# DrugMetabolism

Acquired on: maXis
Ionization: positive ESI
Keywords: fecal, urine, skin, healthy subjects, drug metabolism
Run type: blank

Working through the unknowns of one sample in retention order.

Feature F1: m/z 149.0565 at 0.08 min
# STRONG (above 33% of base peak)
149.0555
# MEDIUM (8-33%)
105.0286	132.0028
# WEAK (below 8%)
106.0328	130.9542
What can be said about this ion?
Ion formula probably C7H10NaO2+. This scan alone may not settle the call.

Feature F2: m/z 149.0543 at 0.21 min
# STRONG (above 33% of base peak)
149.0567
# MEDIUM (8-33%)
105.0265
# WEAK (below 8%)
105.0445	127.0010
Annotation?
Ion formula probably C4H9N2O4+. This scan alone may not settle the call.

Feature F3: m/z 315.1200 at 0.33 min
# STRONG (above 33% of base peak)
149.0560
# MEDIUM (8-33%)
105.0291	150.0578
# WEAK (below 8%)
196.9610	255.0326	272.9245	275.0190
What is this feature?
Ion formula probably C18H19O5+. This scan alone may not settle the call. Some main peaks are unassigned, so the spectrum may be mixed.

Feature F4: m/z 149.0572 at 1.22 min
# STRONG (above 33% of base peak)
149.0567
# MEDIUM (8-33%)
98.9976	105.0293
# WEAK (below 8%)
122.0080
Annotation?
Ion formula probably C7H10NaO2+.

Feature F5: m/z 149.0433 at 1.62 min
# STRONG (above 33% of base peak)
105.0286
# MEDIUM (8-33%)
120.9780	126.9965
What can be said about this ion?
Ion formula probably C4H6N4NaO+.

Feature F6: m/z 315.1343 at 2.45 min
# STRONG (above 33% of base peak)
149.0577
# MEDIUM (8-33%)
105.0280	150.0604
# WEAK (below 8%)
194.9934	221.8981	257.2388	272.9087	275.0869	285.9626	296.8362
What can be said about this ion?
Ranked ion formulas (unconfirmed): C17H19N2O4+ (37% of fragment height). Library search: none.

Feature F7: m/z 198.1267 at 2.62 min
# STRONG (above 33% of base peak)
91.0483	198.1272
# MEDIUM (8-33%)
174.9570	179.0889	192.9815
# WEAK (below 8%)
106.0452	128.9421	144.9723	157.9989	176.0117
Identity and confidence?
Ion formula C14H16N+; adduct and structure open. This scan alone may not settle the call.

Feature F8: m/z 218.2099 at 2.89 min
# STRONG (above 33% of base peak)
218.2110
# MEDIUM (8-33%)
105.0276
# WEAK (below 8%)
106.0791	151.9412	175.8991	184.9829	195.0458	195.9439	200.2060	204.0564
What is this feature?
Ion formula probably C12H28NO2+. This scan alone may not settle the call.

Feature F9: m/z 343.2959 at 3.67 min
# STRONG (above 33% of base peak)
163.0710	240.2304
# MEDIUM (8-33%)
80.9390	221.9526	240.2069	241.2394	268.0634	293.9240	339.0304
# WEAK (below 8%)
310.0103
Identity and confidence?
Ion formula probably C19H39N2O3+.

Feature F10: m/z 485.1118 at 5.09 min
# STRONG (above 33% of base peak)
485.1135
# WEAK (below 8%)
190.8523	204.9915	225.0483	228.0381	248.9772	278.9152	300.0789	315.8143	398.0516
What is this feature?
Ion formula probably C23H21F3N2NaO3S+. Another ion of the same compound would help confirm this.

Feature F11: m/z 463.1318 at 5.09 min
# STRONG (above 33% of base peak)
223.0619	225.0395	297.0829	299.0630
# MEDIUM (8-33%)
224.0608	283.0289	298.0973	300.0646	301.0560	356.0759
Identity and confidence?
Ranked ion formulas (unconfirmed): C16H23N4O12+ (97% of fragment height). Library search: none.

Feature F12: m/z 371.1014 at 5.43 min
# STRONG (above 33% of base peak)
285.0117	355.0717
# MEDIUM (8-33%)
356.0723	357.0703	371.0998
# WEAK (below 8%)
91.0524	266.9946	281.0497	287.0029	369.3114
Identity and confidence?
Likely siloxane background ion.

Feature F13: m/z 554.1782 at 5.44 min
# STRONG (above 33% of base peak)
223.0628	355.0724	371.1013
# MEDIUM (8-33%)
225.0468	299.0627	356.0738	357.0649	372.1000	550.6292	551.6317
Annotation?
Likely siloxane background ion.

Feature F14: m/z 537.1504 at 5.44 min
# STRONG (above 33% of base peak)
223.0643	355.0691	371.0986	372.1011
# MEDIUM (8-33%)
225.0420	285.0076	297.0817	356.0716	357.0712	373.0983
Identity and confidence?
Likely siloxane background ion.

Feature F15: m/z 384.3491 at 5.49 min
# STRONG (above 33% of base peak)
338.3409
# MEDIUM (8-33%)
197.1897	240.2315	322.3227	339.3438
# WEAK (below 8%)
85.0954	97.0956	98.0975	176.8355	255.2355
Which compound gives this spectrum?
Precursor loses CH2O2 to 338.3409. Ion formula probably C23H46NO3+.

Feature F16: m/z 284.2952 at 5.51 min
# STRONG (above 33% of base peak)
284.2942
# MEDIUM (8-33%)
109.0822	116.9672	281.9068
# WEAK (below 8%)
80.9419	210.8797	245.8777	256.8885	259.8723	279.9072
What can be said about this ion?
Ion formula probably C18H38NO+.

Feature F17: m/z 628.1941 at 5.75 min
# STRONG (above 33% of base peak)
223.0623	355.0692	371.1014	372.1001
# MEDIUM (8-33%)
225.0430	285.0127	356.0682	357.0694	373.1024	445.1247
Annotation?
Likely siloxane background ion.

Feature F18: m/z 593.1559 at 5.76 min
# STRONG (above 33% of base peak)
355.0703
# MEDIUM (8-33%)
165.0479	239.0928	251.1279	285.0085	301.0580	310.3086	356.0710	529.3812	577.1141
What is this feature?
Likely siloxane background ion. This scan alone may not settle the call.

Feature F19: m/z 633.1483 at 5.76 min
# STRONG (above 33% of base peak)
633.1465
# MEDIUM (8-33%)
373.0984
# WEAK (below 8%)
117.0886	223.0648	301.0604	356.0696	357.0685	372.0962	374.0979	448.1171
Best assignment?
Ion formula probably C27H30NaO16+. This scan alone may not settle the call.

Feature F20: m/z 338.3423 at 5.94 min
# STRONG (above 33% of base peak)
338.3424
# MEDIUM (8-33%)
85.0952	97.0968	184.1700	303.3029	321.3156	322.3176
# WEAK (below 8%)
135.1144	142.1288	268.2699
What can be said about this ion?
Precursor loses NH3 to 321.3156, H2O + NH3 to 303.3029. Tentatively the lipid FA 22:1 amide (C22H43NO, [M+H]+).

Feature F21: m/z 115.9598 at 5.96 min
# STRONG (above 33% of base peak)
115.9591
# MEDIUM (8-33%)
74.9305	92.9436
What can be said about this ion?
Likely inorganic or metal-containing ion. This scan alone may not settle the call.

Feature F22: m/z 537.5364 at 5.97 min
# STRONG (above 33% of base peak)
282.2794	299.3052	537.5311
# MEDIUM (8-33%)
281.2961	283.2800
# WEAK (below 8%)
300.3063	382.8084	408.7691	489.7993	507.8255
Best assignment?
Tentatively N-[2-(hexadecanoylamino)ethyl]hexadecanamide, CCCCCCCCCCCCCCCC(=O)NCCNC(=O)CCCCCCCCCCCCCCC or a related isomer (C34H68N2O2, [M+H]+). Likely class: Fatty Acyls. This scan alone may not settle the call.
Chance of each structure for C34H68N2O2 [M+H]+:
  N-[2-(hexadecanoylamino)ethyl]hexadecanamide, CCCCCCCCCCCCCCCC(=O)NCCNC(=O)CCCCCCCCCCCCCCC, p=0.63
  other, p=0.37

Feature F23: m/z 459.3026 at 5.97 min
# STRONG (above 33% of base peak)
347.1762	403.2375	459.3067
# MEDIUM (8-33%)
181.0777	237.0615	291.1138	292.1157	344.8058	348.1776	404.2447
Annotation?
Precursor loses C4H8 to 403.2375. Ion C28H44O3P+, likely [M+H]+ of C28H43O3P; structure open. This scan alone may not settle the call.
Chance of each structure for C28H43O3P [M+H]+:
  bis(2,4-ditert-butylphenyl) hydrogen phosphite, CC(C)(C)c1ccc(OP(O)Oc2ccc(C(C)(C)C)cc2C(C)(C)C)c(C(C)(C)C)c1, p=0.44
  bis(3,5-ditert-butylphenyl) hydrogen phosphite, CC(C)(C)c1cc(OP(O)Oc2cc(C(C)(C)C)cc(C(C)(C)C)c2)cc(C(C)(C)C)c1, p=0.03
  bis(3,4-ditert-butylphenyl) hydrogen phosphite, CC(C)(C)c1ccc(OP(O)Oc2ccc(C(C)(C)C)c(C(C)(C)C)c2)cc1C(C)(C)C, p=0.03
  other, p=0.50

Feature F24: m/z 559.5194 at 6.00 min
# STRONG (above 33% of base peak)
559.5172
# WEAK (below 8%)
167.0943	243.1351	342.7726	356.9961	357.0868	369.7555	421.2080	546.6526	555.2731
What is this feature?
Ion formula C34H68N2NaO2+; adduct and structure open. Another ion of the same compound would help confirm this.

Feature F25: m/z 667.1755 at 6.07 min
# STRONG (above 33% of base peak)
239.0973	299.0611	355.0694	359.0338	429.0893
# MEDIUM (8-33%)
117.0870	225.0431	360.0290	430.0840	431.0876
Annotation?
Likely siloxane background ion. This scan alone may not settle the call.

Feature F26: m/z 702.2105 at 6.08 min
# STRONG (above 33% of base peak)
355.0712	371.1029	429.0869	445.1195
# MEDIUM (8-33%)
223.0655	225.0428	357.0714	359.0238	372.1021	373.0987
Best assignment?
Likely siloxane background ion. This scan alone may not settle the call.

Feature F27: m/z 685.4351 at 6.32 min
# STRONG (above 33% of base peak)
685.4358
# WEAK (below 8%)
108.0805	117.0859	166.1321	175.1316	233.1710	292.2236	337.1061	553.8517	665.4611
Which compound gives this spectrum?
Ion formula C42H63NaO4P+; adduct and structure open. Another ion of the same compound would help confirm this.

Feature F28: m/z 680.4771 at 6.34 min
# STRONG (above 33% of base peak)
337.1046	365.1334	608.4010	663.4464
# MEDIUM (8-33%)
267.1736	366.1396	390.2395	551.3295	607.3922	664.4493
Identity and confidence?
Precursor loses NH3 to 663.4464. Ion formula probably C42H67NO4P+. This scan alone may not settle the call.

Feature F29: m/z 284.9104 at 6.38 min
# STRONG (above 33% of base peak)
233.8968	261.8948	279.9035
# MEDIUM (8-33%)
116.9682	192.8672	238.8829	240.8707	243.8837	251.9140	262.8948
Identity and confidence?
Likely inorganic or metal-containing ion.

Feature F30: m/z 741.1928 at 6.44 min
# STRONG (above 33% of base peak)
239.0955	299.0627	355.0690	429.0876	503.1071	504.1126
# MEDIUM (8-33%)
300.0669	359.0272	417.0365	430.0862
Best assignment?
Likely siloxane background ion.

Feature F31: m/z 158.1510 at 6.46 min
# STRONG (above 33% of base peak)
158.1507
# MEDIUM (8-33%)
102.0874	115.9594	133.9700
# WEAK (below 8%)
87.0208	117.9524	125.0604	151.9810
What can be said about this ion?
Likely inorganic or metal-containing ion. This scan alone may not settle the call.

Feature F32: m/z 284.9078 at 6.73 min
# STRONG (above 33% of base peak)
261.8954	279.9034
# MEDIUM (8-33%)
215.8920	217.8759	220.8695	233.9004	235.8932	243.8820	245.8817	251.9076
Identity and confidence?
Likely inorganic or metal-containing ion. This scan alone may not settle the call.

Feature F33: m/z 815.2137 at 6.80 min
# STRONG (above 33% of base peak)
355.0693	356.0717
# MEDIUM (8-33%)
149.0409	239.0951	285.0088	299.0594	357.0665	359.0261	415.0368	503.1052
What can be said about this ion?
Likely siloxane background ion.

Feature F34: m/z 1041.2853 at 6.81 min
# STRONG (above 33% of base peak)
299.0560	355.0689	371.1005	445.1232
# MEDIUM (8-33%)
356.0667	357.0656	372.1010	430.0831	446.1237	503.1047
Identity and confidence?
Likely siloxane background ion. This scan alone may not settle the call.
